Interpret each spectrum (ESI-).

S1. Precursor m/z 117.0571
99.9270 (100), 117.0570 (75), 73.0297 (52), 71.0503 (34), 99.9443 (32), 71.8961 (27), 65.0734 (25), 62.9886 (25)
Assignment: No confident formula. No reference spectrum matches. The spectrum may be mixed. Observed at 18.8 min. CE 53.

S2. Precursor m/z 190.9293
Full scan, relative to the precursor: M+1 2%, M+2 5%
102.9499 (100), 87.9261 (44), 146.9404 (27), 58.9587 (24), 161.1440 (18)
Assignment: Likely inorganic or metal-containing ion. (p = 0.80). Observed at 18.7 min. CE 53.

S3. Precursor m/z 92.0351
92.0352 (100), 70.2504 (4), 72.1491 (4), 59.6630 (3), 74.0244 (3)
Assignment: Composition C2H6NO3-; not identified further. A better scan would help confirm this. Observed at 17.9 min. CE 53.

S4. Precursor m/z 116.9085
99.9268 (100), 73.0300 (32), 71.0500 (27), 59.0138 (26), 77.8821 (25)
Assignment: No confident formula. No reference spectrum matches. The spectrum may be mixed. Observed at 18.6 min. CE 53.

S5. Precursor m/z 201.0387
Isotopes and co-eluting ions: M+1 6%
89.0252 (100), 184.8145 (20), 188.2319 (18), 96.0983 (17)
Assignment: Tentative composition C7H6N4NaO2-. Another ion of the same compound would help confirm this. (p = 0.77). Observed at 18.0 min. CE 53.

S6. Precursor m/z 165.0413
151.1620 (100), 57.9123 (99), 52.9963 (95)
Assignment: Tentative composition C6H5N4O2-. Much of the strong signal is not assigned to this ion. The spectrum may be mixed. Observed at 18.5 min. CE 53.

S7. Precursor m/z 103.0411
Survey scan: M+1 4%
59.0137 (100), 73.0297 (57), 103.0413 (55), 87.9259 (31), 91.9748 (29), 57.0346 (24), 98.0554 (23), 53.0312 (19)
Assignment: No confident formula. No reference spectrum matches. Observed at 18.0 min. CE 53.

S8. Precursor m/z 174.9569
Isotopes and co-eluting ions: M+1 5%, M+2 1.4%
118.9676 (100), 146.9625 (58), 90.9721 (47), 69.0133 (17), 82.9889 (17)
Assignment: Likely inorganic or metal-containing ion. A better scan would help confirm this. (p = 0.78). Observed at 18.6 min. CE 53.

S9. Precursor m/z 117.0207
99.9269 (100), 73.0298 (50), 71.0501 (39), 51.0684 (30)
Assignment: Tentative composition C5HN4-. Another ion of the same compound would help confirm this. The spectrum may be mixed. Observed at 18.0 min. CE 53.

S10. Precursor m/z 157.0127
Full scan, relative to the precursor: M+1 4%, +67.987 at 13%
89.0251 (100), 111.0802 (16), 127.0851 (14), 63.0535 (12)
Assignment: Tentative composition C5H2N4NaO-. Another ion of the same compound would help confirm this. Much of the strong signal is not assigned to this ion. Observed at 18.3 min. CE 53.

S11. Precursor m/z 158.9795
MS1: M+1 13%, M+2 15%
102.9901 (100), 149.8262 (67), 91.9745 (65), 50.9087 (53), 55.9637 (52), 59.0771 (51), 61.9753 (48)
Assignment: Likely inorganic or metal-containing ion. (p = 0.65). Observed at 18.5 min. CE 53.

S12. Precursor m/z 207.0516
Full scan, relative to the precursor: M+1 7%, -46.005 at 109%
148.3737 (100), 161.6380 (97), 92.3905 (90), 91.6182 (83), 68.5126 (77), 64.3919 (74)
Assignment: Tentative composition C7H11O7-. A better scan would help confirm this. Much of the strong signal is not assigned to this ion. Observed at 18.1 min. CE 53.

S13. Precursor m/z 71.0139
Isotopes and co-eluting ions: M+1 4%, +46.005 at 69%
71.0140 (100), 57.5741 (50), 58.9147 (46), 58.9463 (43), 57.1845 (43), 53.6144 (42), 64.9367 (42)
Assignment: Tentative composition C3H3O2-. Another ion of the same compound would help confirm this. Much of the strong signal is not assigned to this ion. Observed at 18.8 min. CE 53.

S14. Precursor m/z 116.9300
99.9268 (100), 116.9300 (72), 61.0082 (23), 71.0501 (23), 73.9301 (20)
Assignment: Likely inorganic or metal-containing ion. (p = 0.65) The spectrum may be mixed. Observed at 18.4 min. CE 53.

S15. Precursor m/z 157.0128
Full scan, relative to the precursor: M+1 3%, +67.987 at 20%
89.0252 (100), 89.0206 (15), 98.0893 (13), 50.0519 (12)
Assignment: Tentative composition C5H2N4NaO-. Another ion of the same compound would help confirm this. Much of the strong signal is not assigned to this ion. Observed at 17.9 min. CE 53.

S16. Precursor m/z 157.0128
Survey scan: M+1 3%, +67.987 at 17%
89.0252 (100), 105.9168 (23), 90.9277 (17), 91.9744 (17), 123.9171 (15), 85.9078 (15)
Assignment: Likely inorganic or metal-containing ion. (p = 0.65). Observed at 18.7 min. CE 53.

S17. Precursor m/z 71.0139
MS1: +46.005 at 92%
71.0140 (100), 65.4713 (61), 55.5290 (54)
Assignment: Tentative composition C3H3O2-. May be an in-source fragment. Much of the strong signal is not assigned to this ion. Observed at 18.0 min. CE 53.

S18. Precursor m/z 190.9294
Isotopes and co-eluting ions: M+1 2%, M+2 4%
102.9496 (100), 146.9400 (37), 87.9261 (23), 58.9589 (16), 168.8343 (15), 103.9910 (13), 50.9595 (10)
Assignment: Likely inorganic or metal-containing ion. (p = 0.80). Observed at 17.9 min. CE 53.

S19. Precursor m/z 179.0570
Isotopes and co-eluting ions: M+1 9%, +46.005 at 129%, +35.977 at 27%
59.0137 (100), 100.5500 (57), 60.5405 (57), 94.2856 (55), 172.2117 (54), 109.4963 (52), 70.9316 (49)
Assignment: C7H7N4O2-; most likely C7H8N4O2 as [M-H]-. No structure assigned. Much of the strong signal is not assigned to this ion. Observed at 18.0 min. CE 53.

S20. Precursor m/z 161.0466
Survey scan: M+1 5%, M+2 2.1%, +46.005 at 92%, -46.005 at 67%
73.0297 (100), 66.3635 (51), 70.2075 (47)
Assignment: Tentative composition C7H5N4O-. Another ion of the same compound would help confirm this. Observed at 18.1 min. CE 53.

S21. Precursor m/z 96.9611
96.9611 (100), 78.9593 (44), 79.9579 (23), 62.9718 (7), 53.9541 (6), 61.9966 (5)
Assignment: Likely inorganic or metal-containing ion. (p = 0.65). Observed at 17.8 min. CE 53.

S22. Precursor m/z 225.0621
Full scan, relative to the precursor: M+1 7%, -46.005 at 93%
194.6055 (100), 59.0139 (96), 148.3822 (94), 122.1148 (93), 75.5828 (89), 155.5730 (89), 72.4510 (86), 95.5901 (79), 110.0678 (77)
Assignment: Tentative composition C8H9N4O4-. Another ion of the same compound would help confirm this. Much of the strong signal is not assigned to this ion. Observed at 18.6 min. CE 53.

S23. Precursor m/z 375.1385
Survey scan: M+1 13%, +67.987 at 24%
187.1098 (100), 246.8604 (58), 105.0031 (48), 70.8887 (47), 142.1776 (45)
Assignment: Tentative composition C13H24N2NaO9-. Another ion of the same compound would help confirm this. Much of the strong signal is not assigned to this ion. Observed at 18.1 min. CE 53.

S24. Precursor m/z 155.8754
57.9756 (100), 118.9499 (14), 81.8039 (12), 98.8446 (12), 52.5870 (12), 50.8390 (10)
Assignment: Likely inorganic or metal-containing ion. A better scan would help confirm this. (p = 0.78). Observed at 18.7 min. CE 53.

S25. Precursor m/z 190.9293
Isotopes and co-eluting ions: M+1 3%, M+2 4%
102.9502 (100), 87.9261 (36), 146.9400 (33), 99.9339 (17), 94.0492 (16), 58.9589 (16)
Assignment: Likely inorganic or metal-containing ion. (p = 0.80). Observed at 18.3 min. CE 53.

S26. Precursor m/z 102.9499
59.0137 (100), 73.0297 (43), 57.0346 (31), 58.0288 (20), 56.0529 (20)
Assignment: No confident formula. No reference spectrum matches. The spectrum may be mixed. Observed at 18.6 min. CE 53.

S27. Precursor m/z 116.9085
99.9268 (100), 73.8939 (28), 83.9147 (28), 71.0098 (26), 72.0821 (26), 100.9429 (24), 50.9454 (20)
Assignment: Likely inorganic or metal-containing ion. (p = 0.65) The spectrum may be mixed. Observed at 18.2 min. CE 53.

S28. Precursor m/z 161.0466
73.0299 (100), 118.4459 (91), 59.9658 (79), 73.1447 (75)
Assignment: Tentative composition C7H5N4O-. Another ion of the same compound would help confirm this. The spectrum may be mixed. Observed at 18.5 min. CE 53.

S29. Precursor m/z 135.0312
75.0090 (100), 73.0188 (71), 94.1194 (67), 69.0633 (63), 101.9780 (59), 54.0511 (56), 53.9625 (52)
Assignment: Tentative composition C5H3N4O-. The spectrum may be mixed. Observed at 18.1 min. CE 53.

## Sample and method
Organism: Rattus norvegicus
Instrument: Thermo Q Exactive Orbitrap
Time: 3 weeks treatment
Material: serum
Health: control (group housed)
Treatment: vehicle (saline)
This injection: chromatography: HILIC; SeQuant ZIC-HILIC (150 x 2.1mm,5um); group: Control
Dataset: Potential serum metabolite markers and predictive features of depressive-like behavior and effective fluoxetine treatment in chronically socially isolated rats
